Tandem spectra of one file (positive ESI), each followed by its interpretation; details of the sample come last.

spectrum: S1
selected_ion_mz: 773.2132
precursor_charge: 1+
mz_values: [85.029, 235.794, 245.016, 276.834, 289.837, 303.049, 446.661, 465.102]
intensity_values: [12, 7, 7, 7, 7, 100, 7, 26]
Likely formula C33H40O21 ([M+H]+, ion C33H41O21+). Confidence 0.98. It comes off at 3.5 min.
Peak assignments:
  85.029 = C4H5O2+
  303.049 = C15H11O7+
  465.102 = C21H21O12+
Structure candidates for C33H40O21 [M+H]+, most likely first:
  CC1OC(OC2C(Oc3c(-c4ccc(O)c(O)c4)oc4cc(OC5OC(CO)C(O)C(O)C5O)cc(O)c4c3=O)OC(CO)C(O)C2O)C(O)C(O)C1O (8%)
  CC1OC(OCC2OC(Oc3c(-c4ccc(O)cc4)oc4cc(O)c(OC5OC(CO)C(O)C(O)C5O)c(O)c4c3=O)C(O)C(O)C2O)C(O)C(O)C1O (4%)
  CC1OC(OCC2OC(Oc3cc(O)c4c(=O)c(OC5OC(CO)C(O)C(O)C5O)c(-c5ccc(O)c(O)c5)oc4c3)C(O)C(O)C2O)C(O)C(O)C1O (3%)
  something else (85%)

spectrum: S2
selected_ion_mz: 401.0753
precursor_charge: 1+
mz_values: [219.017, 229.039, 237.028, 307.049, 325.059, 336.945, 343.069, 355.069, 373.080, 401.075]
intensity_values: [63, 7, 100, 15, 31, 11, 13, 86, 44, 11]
Reads as metal adduct ion. Confidence 0.72. It comes off at 2.9 min.

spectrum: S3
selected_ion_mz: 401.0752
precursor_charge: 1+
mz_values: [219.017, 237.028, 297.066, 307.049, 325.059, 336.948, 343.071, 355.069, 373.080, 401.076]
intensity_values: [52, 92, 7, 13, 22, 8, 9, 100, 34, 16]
Reads as metal adduct ion. Confidence 0.72. It comes off at 2.9 min.

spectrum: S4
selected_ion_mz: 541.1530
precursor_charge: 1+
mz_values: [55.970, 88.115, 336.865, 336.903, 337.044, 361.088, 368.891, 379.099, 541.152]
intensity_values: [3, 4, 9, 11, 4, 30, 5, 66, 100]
Composition C22H30NaO14+; not identified further. A better scan would help confirm this. Confidence 0.95. It comes off at 3.6 min.
Peak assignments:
  361.088 = C16H18NaO8+
  379.099 = C16H20NaO9+
  541.152 = C22H30NaO14+ precursor
Structure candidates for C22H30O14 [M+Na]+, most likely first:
  Sibiricose A5, COc1cc(C=CC(=O)OC2C(O)C(CO)OC2(CO)OC2OC(CO)C(O)C(O)C2O)ccc1O (23%)
  Arillatose B, COc1cc(C=CC(=O)OCC2OC(OC3(CO)OC(CO)C(O)C3O)C(O)C(O)C2O)ccc1O (10%)
  COc1cc(C=CC(=O)OC2OC(CO)C(O)C(OC3OC(CO)C(O)C(O)C3O)C2O)ccc1O (3%)
  something else (64%)

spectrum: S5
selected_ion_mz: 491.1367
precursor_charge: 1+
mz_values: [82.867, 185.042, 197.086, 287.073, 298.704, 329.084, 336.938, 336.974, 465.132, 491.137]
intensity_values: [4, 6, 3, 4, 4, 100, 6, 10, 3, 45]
Likely formula C18H28O14 ([M+Na]+, ion C18H28NaO14+). A better scan would help confirm this. Confidence 0.91. It comes off at 3.2 min.
Peak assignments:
  185.042 = C6H10NaO5+
  287.073 = C10H16NaO8+
  329.084 = C12H18NaO9+
  491.137 = C18H28NaO14+ precursor
Structure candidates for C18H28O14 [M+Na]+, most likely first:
  CC(=O)OCC1OC(OC2(CO)OC(COC(C)=O)C(OC(C)=O)C2O)C(O)C(O)C1O (5%)
  CC(=O)OCC1OC(OC2(COC(C)=O)OC(CO)C(O)C2O)C(O)C(OC(C)=O)C1O (3%)
  CC(=O)OCC1OC(CO)(OC2OC(CO)C(O)C(OC(C)=O)C2O)C(O)C1OC(C)=O (3%)
  something else (89%)

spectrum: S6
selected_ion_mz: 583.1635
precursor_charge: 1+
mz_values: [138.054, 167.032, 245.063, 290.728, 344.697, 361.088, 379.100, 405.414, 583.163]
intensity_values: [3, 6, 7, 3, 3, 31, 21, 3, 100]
Tentatively COc1cc(C=CC(=O)OC2C(O)C(CO)OC2(CO)OC2OC(COC(C)=O)C(O)C(O)C2O)ccc1O or a related isomer (C24H32O15, [M+Na]+). Class: Cinnamic acids and derivatives. Confidence 0.52. It comes off at 3.6 min.
Peak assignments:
  167.032 = C6H8NaO4+
  245.063 = C8H14NaO7+
  361.088 = C16H18NaO8+
  379.100 = C16H20NaO9+
  583.163 = C24H32NaO15+ precursor
Structure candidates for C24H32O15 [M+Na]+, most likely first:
  COc1cc(C=CC(=O)OC2C(O)C(CO)OC2(CO)OC2OC(COC(C)=O)C(O)C(O)C2O)ccc1O (18%)
  COc1cc(C=CC(=O)OCC2OC(CO)(OC3OC(COC(C)=O)C(O)C(O)C3O)C(O)C2O)ccc1O (9%)
  COc1cc(C=CC(=O)OC2C(O)C(CO)OC2(CO)OC2OC(CO)C(O)C(O)C2OC(C)=O)ccc1O (in silico) (6%)
  something else (67%)

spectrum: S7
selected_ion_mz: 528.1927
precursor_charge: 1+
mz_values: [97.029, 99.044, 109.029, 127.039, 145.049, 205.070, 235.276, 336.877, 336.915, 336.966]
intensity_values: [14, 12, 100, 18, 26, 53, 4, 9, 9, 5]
Tentatively CC(=O)OCC1OC(OC2(COC(C)=O)OC(CO)C(O)C2O)C(OC(C)=O)C(OC(C)=O)C1O or a related isomer (C20H30O15, [M+NH4]+). Confidence 0.50. It comes off at 3.6 min.
Peak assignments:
  97.029 = C5H5O2+
  99.044 = C5H7O2+
  109.029 = C6H5O2+
  127.039 = C6H7O3+
  145.049 = C6H9O4+
  205.070 = C8H13O6+
Structure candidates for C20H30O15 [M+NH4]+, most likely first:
  CC(=O)OCC1OC(OC2(COC(C)=O)OC(CO)C(O)C2O)C(OC(C)=O)C(OC(C)=O)C1O (22%)
  CC(=O)OC1C(OC2(CO)OC(CO)C(OC(C)=O)C2OC(C)=O)OC(CO)C(O)C1OC(C)=O (5%)
  CC(=O)OCC1OC(OC2OC(COC(C)=O)C(OC(C)=O)C(OC(C)=O)C2O)C(O)C(O)C1O (4%)
  something else (69%)

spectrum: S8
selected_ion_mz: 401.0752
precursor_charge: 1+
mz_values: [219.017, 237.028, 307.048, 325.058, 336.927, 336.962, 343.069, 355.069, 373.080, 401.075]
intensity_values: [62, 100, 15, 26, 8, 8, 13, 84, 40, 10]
Reads as metal adduct ion. Confidence 0.72. It comes off at 2.9 min.

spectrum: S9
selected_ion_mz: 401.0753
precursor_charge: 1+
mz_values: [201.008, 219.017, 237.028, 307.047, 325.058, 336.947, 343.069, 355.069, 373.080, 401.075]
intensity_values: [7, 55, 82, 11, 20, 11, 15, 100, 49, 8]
Reads as metal adduct ion. Confidence 0.72. It comes off at 2.9 min.

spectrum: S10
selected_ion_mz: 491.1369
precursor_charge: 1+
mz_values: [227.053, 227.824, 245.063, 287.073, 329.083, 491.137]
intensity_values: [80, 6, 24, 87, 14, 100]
Tentatively CC(=O)OCC1OC(CO)(OC2OC(CO)C(O)C(OC(C)=O)C2O)C(O)C1OC(C)=O or a related isomer (C18H28O14, [M+Na]+). Confidence 0.51. It comes off at 3.3 min.
Peak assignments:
  227.053 = C8H12NaO6+
  245.063 = C8H14NaO7+
  287.073 = C10H16NaO8+
  329.083 = C12H18NaO9+
  491.137 = C18H28NaO14+ precursor
Structure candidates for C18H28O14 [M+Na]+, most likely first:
  CC(=O)OCC1OC(OC2(CO)OC(COC(C)=O)C(OC(C)=O)C2O)C(O)C(O)C1O (6%)
  CC(=O)OCC1OC(OC2(COC(C)=O)OC(CO)C(O)C2O)C(O)C(OC(C)=O)C1O (4%)
  CC(=O)OCC1OC(CO)(OC2OC(CO)C(O)C(OC(C)=O)C2O)C(O)C1OC(C)=O (3%)
  something else (87%)

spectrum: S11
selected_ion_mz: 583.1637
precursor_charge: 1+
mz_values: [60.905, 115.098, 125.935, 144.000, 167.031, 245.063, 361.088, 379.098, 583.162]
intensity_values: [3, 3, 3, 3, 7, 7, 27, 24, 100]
Composition C24H32NaO15+; not identified further. A better scan would help confirm this. Confidence 0.96. It comes off at 3.6 min.
Peak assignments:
  167.031 = C6H8NaO4+
  245.063 = C8H14NaO7+
  361.088 = C16H18NaO8+
  583.162 = C24H32NaO15+ precursor
Structure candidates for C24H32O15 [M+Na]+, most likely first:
  COc1cc(C=CC(=O)OC2C(O)C(CO)OC2(CO)OC2OC(COC(C)=O)C(O)C(O)C2O)ccc1O (7%)
  COc1cc(C=CC(=O)OCC2OC(CO)(OC3OC(COC(C)=O)C(O)C(O)C3O)C(O)C2O)ccc1O (5%)
  COc1cc(C=CC(=O)OC2C(O)C(CO)OC2(COC(C)=O)OC2OC(CO)C(O)C(O)C2O)ccc1O (4%)
  something else (84%)

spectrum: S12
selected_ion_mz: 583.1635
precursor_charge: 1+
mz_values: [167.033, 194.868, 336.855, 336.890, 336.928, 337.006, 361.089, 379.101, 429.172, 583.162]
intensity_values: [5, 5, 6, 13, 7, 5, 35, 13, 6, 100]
Best ion formula, uncertain: C24H32NaO15+. A better scan would help confirm this. Confidence 0.83. It comes off at 3.5 min.
Peak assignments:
  361.089 = C16H18NaO8+
  583.162 = C24H32NaO15+ precursor
Structure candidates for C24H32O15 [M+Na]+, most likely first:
  COc1cc(C=CC(=O)OC2C(O)C(CO)OC2(CO)OC2OC(COC(C)=O)C(O)C(O)C2O)ccc1O (14%)
  COc1cc(C=CC(=O)OC2C(O)C(CO)OC2(COC(C)=O)OC2OC(CO)C(O)C(O)C2O)ccc1O (6%)
  COc1cc(C=CC(=O)OCC2OC(CO)(OC3OC(COC(C)=O)C(O)C(O)C3O)C(O)C2O)ccc1O (4%)
  something else (76%)

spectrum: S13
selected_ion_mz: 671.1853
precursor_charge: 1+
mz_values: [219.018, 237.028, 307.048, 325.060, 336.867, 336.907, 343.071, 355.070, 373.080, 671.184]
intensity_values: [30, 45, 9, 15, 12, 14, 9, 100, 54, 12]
Reads as siloxane background ion. Confidence 0.95. It comes off at 2.9 min.

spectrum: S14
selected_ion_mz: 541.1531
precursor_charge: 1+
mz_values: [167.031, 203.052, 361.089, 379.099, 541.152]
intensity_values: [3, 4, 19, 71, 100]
[M+Na]+ of C22H30O14; probably Sibiricose A5, COc1cc(C=CC(=O)OC2C(O)C(CO)OC2(CO)OC2OC(CO)C(O)C(O)C2O)ccc1O or a near isomer. Class: Cinnamic acids and derivatives. Confidence 0.88. It comes off at 3.6 min.
Peak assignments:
  167.031 = C6H8NaO4+
  203.052 = C6H12NaO6+
  361.089 = C16H18NaO8+
  379.099 = C16H20NaO9+
  541.152 = C22H30NaO14+ precursor
Structure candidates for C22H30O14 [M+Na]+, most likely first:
  Sibiricose A5, COc1cc(C=CC(=O)OC2C(O)C(CO)OC2(CO)OC2OC(CO)C(O)C(O)C2O)ccc1O (8%)
  COc1cc(C=CC(=O)OCC2OC(CO)(OC3OC(CO)C(O)C(O)C3O)C(O)C2O)ccc1O (4%)
  something else (88%)

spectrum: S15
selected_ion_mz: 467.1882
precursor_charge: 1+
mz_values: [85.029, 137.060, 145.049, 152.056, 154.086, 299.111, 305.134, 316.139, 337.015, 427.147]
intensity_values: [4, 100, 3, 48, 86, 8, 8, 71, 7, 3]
Composition C21H32NaO10+; not identified further. A better scan would help confirm this. It comes off at 1.9 min.

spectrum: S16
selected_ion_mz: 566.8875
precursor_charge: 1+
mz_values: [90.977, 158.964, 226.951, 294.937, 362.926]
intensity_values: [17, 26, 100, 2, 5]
Reads as inorganic or metal-containing ion. Confidence 0.80. It comes off at 1.8 min.

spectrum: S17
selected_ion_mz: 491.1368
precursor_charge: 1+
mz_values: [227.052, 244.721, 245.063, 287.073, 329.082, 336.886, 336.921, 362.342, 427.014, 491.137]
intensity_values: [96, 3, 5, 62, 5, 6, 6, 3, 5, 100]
Tentatively CC(=O)OCC1OC(CO)(OC2OC(CO)C(O)C(OC(C)=O)C2O)C(O)C1OC(C)=O or a related isomer (C18H28O14, [M+Na]+). Confidence 0.50. It comes off at 3.5 min.
Peak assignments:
  227.052 = C8H12NaO6+
  245.063 = C8H14NaO7+
  287.073 = C10H16NaO8+
  491.137 = C18H28NaO14+ precursor
Structure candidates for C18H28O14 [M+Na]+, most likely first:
  CC(=O)OCC1OC(OC2(CO)OC(COC(C)=O)C(OC(C)=O)C2O)C(O)C(O)C1O (6%)
  CC(=O)OCC1OC(OC2(COC(C)=O)OC(CO)C(O)C2O)C(O)C(OC(C)=O)C1O (4%)
  CC(=O)OCC1OC(CO)(OC2OC(CO)C(O)C(OC(C)=O)C2O)C(O)C1OC(C)=O (3%)
  something else (87%)

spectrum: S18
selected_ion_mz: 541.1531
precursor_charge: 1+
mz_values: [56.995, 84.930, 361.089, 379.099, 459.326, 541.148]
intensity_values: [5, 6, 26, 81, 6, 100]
Formula candidates: C22H30NaO14+ (77% of fragment height). If right, neutral C22H30O14, [M+Na]+. If C22H30NaO14+: fragments: 379.099 C16H20NaO9+, 361.089 C16H18NaO8+, 56.995 H2NaO2+. Mass differences fit C6H10O5 to 379.099, C6H12O6 to 361.089. It comes off at 3.5 min.

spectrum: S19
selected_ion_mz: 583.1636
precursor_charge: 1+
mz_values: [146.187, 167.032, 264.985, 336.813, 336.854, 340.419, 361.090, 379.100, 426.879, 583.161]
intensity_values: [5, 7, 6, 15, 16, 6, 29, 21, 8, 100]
Best ion formula, uncertain: C24H32NaO15+. Confidence 0.85. It comes off at 3.5 min.
Peak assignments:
  167.032 = C6H8NaO4+
  361.090 = C16H18NaO8+
  379.100 = C16H20NaO9+
  583.161 = C24H32NaO15+ precursor
Structure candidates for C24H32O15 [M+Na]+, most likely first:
  COc1cc(C=CC(=O)OC2C(O)C(CO)OC2(CO)OC2OC(COC(C)=O)C(O)C(O)C2O)ccc1O (20%)
  COc1cc(C=CC(=O)OC2C(O)C(CO)OC2(COC(C)=O)OC2OC(CO)C(O)C(O)C2O)ccc1O (9%)
  COc1cc(C=CC(=O)OCC2OC(CO)(OC3OC(COC(C)=O)C(O)C(O)C3O)C(O)C2O)ccc1O (6%)
  something else (65%)

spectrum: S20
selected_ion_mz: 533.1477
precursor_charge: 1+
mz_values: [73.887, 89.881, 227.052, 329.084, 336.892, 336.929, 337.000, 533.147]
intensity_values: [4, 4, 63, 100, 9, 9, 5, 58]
Tentatively CC(=O)OCC1OC(OC2(COC(C)=O)OC(CO)C(O)C2O)C(OC(C)=O)C(OC(C)=O)C1O or a related isomer (C20H30O15, [M+Na]+). Confidence 0.51. It comes off at 3.6 min.
Peak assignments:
  227.052 = C8H12NaO6+
  329.084 = C12H18NaO9+
  337.000 = C8H10NaO13+
  533.147 = C20H30NaO15+ precursor
Structure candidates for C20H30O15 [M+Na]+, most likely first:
  CC(=O)OCC1OC(OC2(COC(C)=O)OC(CO)C(O)C2O)C(OC(C)=O)C(OC(C)=O)C1O (13%)
  CC(=O)OCC1OC(OC2(COC(C)=O)OC(CO)C(O)C2O)C(OC(C)=O)C(O)C1OC(C)=O (12%)
  something else (75%)

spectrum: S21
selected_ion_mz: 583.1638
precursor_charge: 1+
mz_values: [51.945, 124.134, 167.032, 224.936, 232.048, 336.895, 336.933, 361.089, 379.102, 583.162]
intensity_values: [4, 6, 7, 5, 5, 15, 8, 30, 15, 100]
Best ion formula, uncertain: C24H32NaO15+. A better scan would help confirm this. Confidence 0.83. It comes off at 3.5 min.
Peak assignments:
  167.032 = C6H8NaO4+
  361.089 = C16H18NaO8+
  583.162 = C24H32NaO15+ precursor
Structure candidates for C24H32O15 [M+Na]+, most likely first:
  COc1cc(C=CC(=O)OC2C(O)C(CO)OC2(CO)OC2OC(COC(C)=O)C(O)C(O)C2O)ccc1O (14%)
  COc1cc(C=CC(=O)OC2C(O)C(CO)OC2(COC(C)=O)OC2OC(CO)C(O)C(O)C2O)ccc1O (6%)
  COc1cc(C=CC(=O)OCC2OC(CO)(OC3OC(COC(C)=O)C(O)C(O)C3O)C(O)C2O)ccc1O (4%)
  something else (76%)

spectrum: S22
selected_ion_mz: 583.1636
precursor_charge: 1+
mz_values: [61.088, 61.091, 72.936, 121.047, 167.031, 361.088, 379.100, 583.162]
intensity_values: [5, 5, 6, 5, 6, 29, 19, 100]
Tentatively COc1cc(C=CC(=O)OC2C(O)C(CO)OC2(CO)OC2OC(COC(C)=O)C(O)C(O)C2O)ccc1O or a related isomer (C24H32O15, [M+Na]+). Confidence 0.51. It comes off at 3.6 min.
Peak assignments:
  167.031 = C6H8NaO4+
  361.088 = C16H18NaO8+
  379.100 = C16H20NaO9+
  583.162 = C24H32NaO15+ precursor
Structure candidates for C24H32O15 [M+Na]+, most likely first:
  COc1cc(C=CC(=O)OC2C(O)C(CO)OC2(CO)OC2OC(COC(C)=O)C(O)C(O)C2O)ccc1O (18%)
  COc1cc(C=CC(=O)OCC2OC(CO)(OC3OC(COC(C)=O)C(O)C(O)C3O)C(O)C2O)ccc1O (9%)
  COc1cc(C=CC(=O)OC2C(O)C(CO)OC2(CO)OC2OC(CO)C(O)C(O)C2OC(C)=O)ccc1O (in silico) (6%)
  something else (67%)

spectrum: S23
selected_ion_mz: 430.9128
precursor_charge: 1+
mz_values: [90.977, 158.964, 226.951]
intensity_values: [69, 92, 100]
Reads as inorganic or metal-containing ion. Confidence 0.80. It comes off at 1.8 min.

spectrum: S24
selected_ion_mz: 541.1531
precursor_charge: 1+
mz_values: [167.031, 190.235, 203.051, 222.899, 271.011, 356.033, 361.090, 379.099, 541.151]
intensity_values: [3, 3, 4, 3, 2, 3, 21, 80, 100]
[M+Na]+ of C22H30O14; probably Sibiricose A5, COc1cc(C=CC(=O)OC2C(O)C(CO)OC2(CO)OC2OC(CO)C(O)C(O)C2O)ccc1O or a near isomer. Class: Cinnamic acids and derivatives. Confidence 0.88. It comes off at 3.5 min.
Peak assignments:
  361.090 = C16H18NaO8+
  379.099 = C16H20NaO9+
  541.151 = C22H30NaO14+ precursor
Structure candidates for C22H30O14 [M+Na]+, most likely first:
  Sibiricose A5, COc1cc(C=CC(=O)OC2C(O)C(CO)OC2(CO)OC2OC(CO)C(O)C(O)C2O)ccc1O (8%)
  COc1cc(C=CC(=O)OCC2OC(CO)(OC3OC(CO)C(O)C(O)C3O)C(O)C2O)ccc1O (4%)
  something else (88%)

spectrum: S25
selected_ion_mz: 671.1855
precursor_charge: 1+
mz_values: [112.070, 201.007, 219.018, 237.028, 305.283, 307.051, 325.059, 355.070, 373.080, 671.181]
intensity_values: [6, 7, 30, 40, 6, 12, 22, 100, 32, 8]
Reads as siloxane background ion. Confidence 0.95. It comes off at 2.9 min.

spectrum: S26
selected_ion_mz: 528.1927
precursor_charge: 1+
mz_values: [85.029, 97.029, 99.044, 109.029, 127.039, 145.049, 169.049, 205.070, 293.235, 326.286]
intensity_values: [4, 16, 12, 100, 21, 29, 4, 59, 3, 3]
Tentatively CC(=O)OCC1OC(OC2(COC(C)=O)OC(CO)C(O)C2O)C(OC(C)=O)C(OC(C)=O)C1O or a related isomer (C20H30O15, [M+NH4]+). Class: Carboxylic acids and derivatives. Confidence 0.51. It comes off at 3.6 min.
Peak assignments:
  97.029 = C5H5O2+
  99.044 = C5H7O2+
  109.029 = C6H5O2+
  127.039 = C6H7O3+
  145.049 = C6H9O4+
  169.049 = C8H9O4+
  205.070 = C8H13O6+
Structure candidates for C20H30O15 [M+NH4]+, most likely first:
  CC(=O)OCC1OC(OC2(COC(C)=O)OC(CO)C(O)C2O)C(OC(C)=O)C(OC(C)=O)C1O (22%)
  CC(=O)OC1C(OC2(CO)OC(CO)C(OC(C)=O)C2OC(C)=O)OC(CO)C(O)C1OC(C)=O (5%)
  CC(=O)OCC1OC(OC2OC(COC(C)=O)C(OC(C)=O)C(OC(C)=O)C2O)C(O)C(O)C1O (4%)
  something else (69%)

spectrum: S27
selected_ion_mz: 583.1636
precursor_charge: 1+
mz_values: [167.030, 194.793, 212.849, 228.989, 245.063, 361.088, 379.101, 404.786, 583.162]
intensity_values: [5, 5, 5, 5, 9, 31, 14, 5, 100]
Tentatively COc1cc(C=CC(=O)OC2C(O)C(CO)OC2(CO)OC2OC(COC(C)=O)C(O)C(O)C2O)ccc1O or a related isomer (C24H32O15, [M+Na]+). Class: Cinnamic acids and derivatives. Confidence 0.52. It comes off at 3.6 min.
Peak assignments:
  245.063 = C8H14NaO7+
  361.088 = C16H18NaO8+
  583.162 = C24H32NaO15+ precursor
Structure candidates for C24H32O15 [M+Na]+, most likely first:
  COc1cc(C=CC(=O)OC2C(O)C(CO)OC2(CO)OC2OC(COC(C)=O)C(O)C(O)C2O)ccc1O (18%)
  COc1cc(C=CC(=O)OCC2OC(CO)(OC3OC(COC(C)=O)C(O)C(O)C3O)C(O)C2O)ccc1O (9%)
  COc1cc(C=CC(=O)OC2C(O)C(CO)OC2(CO)OC2OC(CO)C(O)C(O)C2OC(C)=O)ccc1O (in silico) (6%)
  something else (67%)

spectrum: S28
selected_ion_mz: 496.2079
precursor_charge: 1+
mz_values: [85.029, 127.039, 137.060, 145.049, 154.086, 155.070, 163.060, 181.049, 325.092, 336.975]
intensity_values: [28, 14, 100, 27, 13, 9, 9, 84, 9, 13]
Formula candidates: C26H30N3O7+ (81% of fragment height). Low-mass fragments fit 85.029 C4H5O2+. It comes off at 2.0 min.

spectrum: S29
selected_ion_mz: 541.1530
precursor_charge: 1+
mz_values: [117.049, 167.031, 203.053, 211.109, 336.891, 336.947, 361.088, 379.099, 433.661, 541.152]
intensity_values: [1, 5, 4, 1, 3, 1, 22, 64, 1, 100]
[M+Na]+ of C22H30O14; probably Sibiricose A5, COc1cc(C=CC(=O)OC2C(O)C(CO)OC2(CO)OC2OC(CO)C(O)C(O)C2O)ccc1O or a near isomer. Confidence 0.88. It comes off at 3.6 min.
Peak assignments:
  167.031 = C6H8NaO4+
  203.053 = C6H12NaO6+
  361.088 = C16H18NaO8+
  379.099 = C16H20NaO9+
  541.152 = C22H30NaO14+ precursor
Structure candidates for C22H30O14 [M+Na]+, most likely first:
  Sibiricose A5, COc1cc(C=CC(=O)OC2C(O)C(CO)OC2(CO)OC2OC(CO)C(O)C(O)C2O)ccc1O (8%)
  COc1cc(C=CC(=O)OCC2OC(CO)(OC3OC(CO)C(O)C(O)C3O)C(O)C2O)ccc1O (4%)
  something else (88%)

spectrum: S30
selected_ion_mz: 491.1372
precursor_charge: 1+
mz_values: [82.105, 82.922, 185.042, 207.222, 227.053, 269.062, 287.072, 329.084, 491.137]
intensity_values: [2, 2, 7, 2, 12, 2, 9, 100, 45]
Likely formula C18H28O14 ([M+Na]+, ion C18H28NaO14+). Confidence 0.73. It comes off at 2.1 min.
Peak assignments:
  185.042 = C6H10NaO5+
  227.053 = C8H12NaO6+
  329.084 = C12H18NaO9+
  491.137 = C18H28NaO14+ precursor

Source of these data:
Organism: Hechtia texensis
Mass spectrometer: Orbitrap Fusion
Study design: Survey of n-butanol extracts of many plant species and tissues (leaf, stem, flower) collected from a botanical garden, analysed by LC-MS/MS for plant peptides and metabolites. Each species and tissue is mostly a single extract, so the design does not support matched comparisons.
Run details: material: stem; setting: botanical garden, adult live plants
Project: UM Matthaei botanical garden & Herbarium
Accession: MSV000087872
